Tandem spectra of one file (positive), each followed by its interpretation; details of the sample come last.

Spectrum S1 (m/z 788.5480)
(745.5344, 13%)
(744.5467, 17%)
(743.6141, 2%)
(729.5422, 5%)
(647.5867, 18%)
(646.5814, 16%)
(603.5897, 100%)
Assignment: Tentatively the lipid PS 36:2 (C42H78NO10P, [M+H]+). Estimated probability 0.57. Retention time: 1091 s.
Assigned peaks: 646.5814: C41H76NO4+ loss of CH3O6P

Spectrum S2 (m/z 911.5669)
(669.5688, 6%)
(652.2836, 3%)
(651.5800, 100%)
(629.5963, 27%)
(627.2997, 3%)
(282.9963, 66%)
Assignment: Best ion formula, uncertain: C47H85NaO13P+. A better scan would help confirm this. Retention time: 1087 s.

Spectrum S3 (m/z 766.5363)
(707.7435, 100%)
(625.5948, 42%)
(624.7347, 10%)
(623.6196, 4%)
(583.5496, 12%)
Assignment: Ion formula C41H78NNaO8P+; adduct and structure open. A better scan would help confirm this. Some main peaks are unassigned, so the spectrum may be mixed. Retention time: 1093 s.

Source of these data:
Organism: Homo sapiens
MS platform: LTQ Orbitrap Velos
Material: cells
Strain: HEK293T
Time: 48 h
Treatment: viral protein NSP10 plasmid
Project: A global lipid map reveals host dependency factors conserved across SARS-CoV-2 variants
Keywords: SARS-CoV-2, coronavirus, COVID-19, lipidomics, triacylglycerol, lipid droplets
